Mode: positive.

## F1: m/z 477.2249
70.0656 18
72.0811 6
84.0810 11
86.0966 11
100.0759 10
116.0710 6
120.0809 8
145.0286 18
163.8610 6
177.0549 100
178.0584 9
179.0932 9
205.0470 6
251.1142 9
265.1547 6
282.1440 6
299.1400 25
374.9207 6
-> Small ions: 86.0966 C5H12N+, 84.0810 C5H10N+, 70.0656 C4H8N+. Possible markers: 70.0656 (proline immonium). Formula: undetermined. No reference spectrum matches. Observed at 2.1 min.

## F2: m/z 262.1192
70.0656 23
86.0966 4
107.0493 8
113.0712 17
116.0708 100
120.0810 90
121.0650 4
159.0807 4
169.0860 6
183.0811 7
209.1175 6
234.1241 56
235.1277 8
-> Losses from the precursor: CO to 234.1241. Tentative composition C13H16N3O3+. (p = 0.66). Observed at 2.2 min.

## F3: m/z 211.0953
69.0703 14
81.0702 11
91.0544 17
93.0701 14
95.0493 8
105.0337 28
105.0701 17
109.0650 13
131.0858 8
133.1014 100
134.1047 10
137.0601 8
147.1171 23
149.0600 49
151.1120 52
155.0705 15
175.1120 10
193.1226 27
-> Tentative composition C9H16NaO4+. The call may need more than this one scan. Much of the strong signal is not assigned to this ion. Observed at 2.2 min.

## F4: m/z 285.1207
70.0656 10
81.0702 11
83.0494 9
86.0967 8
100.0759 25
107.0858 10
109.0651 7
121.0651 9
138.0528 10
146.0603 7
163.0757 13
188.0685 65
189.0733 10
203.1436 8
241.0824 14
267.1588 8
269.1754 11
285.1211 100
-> Tentative composition C14H18N2NaO3+. Another ion of the same compound would help confirm this. (p = 0.51). Observed at 2.2 min.

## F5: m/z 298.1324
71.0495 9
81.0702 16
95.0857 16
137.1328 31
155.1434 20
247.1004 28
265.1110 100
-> Composition C11H24NO6S+; not identified further. Another ion of the same compound would help confirm this. Observed at 2.2 min.

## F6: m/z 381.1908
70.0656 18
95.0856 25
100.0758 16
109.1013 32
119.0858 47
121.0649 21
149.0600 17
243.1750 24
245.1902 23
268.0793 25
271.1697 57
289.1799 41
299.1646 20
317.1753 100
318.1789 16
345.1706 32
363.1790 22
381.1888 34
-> Losses from the precursor: 2 H2O to 345.1706, CH2O2 + H2O to 317.1753. Small ions: 119.0858 C9H11+, 109.1013 C8H13+, 95.0856 C7H11+. Formula: undetermined. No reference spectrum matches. Observed at 2.4 min.

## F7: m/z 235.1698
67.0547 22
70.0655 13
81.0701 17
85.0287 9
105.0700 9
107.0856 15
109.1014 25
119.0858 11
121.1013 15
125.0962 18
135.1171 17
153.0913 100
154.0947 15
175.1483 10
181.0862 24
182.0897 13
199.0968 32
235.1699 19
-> Losses from the precursor: C2H4O2 to 175.1483. Small ions: 153.0913 C9H13O2+, 109.1014 C8H13+, 67.0547 C5H7+. Formula: undetermined. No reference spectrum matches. Observed at 2.4 min.

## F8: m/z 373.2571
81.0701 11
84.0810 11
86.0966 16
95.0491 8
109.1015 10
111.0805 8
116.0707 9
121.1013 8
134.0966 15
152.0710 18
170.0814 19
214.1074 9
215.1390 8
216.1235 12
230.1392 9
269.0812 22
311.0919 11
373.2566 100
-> Small ions: 170.0814 C8H12NO3+, 152.0710 C8H10NO2+, 86.0966 C5H12N+. Possible markers: 86.0966 (leucine or isoleucine immonium). Formula: undetermined. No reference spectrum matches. Observed at 2.6 min.

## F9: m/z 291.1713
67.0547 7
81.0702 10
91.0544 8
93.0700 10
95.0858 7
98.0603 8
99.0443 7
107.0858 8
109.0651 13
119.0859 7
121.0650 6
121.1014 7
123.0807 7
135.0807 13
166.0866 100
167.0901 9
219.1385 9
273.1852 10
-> Tentative composition C16H23N2O3+. (p = 0.54). Observed at 2.7 min.

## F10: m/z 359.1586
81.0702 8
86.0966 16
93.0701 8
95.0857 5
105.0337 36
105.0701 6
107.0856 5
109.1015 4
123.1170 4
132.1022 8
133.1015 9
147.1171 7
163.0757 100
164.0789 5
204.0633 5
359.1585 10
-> Likely formula C17H24N2O5 ([M+Na]+, ion C17H24N2NaO5+). Another ion of the same compound would help confirm this. (p = 0.80). Observed at 2.8 min.

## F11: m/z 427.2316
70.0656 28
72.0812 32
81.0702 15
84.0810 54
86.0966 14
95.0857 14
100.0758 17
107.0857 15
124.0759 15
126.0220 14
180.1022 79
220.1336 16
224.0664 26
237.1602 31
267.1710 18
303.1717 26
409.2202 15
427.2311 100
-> Losses from the precursor: H2O to 409.2202. Small ions: 84.0810 C5H10N+, 72.0812 C4H10N+, 70.0656 C4H8N+. Possible markers: 84.0810 (lysine or pipecolate immonium), 70.0656 (proline immonium). Formula: undetermined. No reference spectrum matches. Observed at 2.9 min.

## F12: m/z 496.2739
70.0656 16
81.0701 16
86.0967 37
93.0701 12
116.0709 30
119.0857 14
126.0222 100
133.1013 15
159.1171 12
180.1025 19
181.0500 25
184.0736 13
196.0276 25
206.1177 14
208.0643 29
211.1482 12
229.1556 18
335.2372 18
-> Tentative composition C26H42NO6S+. Likely class: Steroids and steroid derivatives. (p = 0.86). Observed at 3.0 min.
Ranked candidates for C26H41NO6S [M+H]+: 20% CC(=CCC(=O)NCCS(=O)(=O)O)C1CCC2C3C(O)CC4CC(=O)CCC4(C)C3CCC12C; 8% CC(CCC(=O)NCCS(=O)(=O)O)C1CCC2C3C=CC4CC(=O)CCC4(C)C3CC(O)C12C (in silico); 72% not listed

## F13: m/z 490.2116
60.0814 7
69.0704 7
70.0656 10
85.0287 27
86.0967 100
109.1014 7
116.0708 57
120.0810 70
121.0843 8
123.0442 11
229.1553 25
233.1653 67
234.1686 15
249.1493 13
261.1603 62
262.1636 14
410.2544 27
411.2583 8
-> Losses from the precursor: SO3 to 410.2544. Likely formula C22H35NO9S ([M+H]+, ion C22H36NO9S+). A better scan would help confirm this. (p = 0.80). Observed at 3.2 min.
Ranked candidates for C22H35NO9S [M+H]+: 6% C[N+](C)(C)CC(CC(=O)[O-])OC(=O)CCCCCCCCc1ccc(O)c(OS(=O)(=O)O)c1 (in silico); 5% C[N+](C)(C)CC(CC(=O)[O-])OC(=O)CCCCCCCCc1cc(O)cc(OS(=O)(=O)O)c1 (in silico); 89% not listed

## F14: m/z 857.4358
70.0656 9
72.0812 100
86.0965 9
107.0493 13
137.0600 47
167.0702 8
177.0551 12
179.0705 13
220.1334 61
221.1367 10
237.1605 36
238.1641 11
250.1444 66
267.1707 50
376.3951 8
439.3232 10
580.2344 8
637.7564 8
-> Small ions: 137.0600 C8H9O2+, 107.0493 C7H7O+, 72.0812 C4H10N+. Formula: undetermined. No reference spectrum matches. Observed at 3.5 min.

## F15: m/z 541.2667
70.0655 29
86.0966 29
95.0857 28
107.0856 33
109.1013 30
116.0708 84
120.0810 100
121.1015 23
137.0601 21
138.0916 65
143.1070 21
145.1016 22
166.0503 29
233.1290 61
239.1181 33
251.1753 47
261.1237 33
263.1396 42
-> Small ions: 138.0916 C8H12NO+, 120.0810 C8H10N+, 116.0708 C5H10NO2+. Possible markers: 120.0810 (phenylalanine immonium). Candidate ion formulas, none certain: C28H37N4O7+ (score 0.29, explains 100%). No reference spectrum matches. Observed at 3.6 min.

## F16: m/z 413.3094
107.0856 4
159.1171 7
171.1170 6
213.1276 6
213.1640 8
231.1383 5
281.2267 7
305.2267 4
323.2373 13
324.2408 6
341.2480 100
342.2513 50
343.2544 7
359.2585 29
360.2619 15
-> [M+NH4]+ of C23H38O5; a weak lead is Norcholic acid, CC(CC(=O)O)C1CCC2C3C(O)CC4CC(O)CCC4(C)C3CC(O)C12C or something close to it. The selected precursor is its M+1 isotope peak. (p = 0.61). Observed at 3.8 min.

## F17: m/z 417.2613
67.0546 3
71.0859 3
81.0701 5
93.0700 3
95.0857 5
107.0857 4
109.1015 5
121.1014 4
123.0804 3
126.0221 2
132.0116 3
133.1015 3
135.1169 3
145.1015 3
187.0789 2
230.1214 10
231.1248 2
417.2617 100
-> Small ions: 109.1015 C8H13+, 95.0857 C7H11+, 81.0701 C6H9+. Candidate ion formulas, none certain: C21H41N2O2S2+ (score 0.15, explains 100%). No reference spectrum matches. Observed at 3.8 min.

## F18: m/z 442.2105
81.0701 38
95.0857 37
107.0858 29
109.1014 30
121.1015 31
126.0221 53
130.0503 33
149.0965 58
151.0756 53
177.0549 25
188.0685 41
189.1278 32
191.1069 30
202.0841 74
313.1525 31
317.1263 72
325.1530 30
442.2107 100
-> Tentative composition C25H29N3NaO3+. Another ion of the same compound would help confirm this. (p = 0.81). Observed at 4.0 min.

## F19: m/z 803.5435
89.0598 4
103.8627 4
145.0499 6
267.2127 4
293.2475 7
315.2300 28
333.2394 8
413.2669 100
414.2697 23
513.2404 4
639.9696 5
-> Composition C48H76NaO8+; not identified further. A better scan would help confirm this. (p = 0.95). Observed at 4.5 min.

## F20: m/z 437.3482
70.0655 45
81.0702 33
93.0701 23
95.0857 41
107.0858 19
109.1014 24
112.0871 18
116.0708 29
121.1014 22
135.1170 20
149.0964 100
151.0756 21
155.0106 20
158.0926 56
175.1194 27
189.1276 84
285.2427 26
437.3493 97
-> A weak lead: FA 18:2 amide of arginine, C24H44N4O3, [M+H]+. (p = 0.56). Observed at 4.7 min.

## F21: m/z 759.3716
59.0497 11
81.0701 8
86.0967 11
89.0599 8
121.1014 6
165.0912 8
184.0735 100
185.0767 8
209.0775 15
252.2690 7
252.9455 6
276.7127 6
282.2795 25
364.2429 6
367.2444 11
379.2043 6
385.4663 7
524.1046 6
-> Small ions: 89.0599 C4H9O2+, 86.0967 C5H12N+, 59.0497 C3H7O+. Formula: undetermined. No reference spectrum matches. Observed at 4.8 min.

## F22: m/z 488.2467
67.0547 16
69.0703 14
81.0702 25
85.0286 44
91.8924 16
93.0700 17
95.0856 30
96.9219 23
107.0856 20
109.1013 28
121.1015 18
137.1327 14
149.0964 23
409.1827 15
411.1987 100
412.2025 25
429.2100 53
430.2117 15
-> Small ions: 109.1013 C8H13+, 95.0856 C7H11+, 85.0286 C4H5O2+. Candidate ion formulas, none certain: C27H38NO5S+ (score 0.19, explains 82%). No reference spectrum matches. Observed at 4.8 min.

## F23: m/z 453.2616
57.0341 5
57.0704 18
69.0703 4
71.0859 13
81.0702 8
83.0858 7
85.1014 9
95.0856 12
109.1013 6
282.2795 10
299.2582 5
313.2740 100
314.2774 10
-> Tentative composition C21H42O8P+. Another ion of the same compound would help confirm this. (p = 0.63). Observed at 5.0 min.

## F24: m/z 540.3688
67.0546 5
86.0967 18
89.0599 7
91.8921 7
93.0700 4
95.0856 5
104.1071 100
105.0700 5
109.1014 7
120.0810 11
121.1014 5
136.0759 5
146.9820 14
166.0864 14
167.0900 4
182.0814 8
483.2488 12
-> Small ions: 120.0810 C8H10N+, 104.1071 C5H14NO+, 86.0967 C5H12N+. Possible markers: 104.1071 (choline), 86.0967 (leucine or isoleucine immonium). Candidate ion formulas, none certain: C33H50NO5+ (score 0.59, explains 77%). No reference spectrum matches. Observed at 5.0 min.

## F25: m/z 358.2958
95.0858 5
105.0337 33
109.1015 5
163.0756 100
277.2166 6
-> Tentative composition C20H40NO4+. A better scan would help confirm this. (p = 0.76). Observed at 5.5 min.

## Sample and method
Organism: Mus musculus
Mass spectrometer: Q Exactive
Preparation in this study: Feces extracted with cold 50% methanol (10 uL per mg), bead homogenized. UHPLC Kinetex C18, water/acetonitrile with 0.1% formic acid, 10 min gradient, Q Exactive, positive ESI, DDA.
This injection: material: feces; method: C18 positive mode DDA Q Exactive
Project: Maternal Infant Mouse Antibiotics
Tags: antibiotics, milk
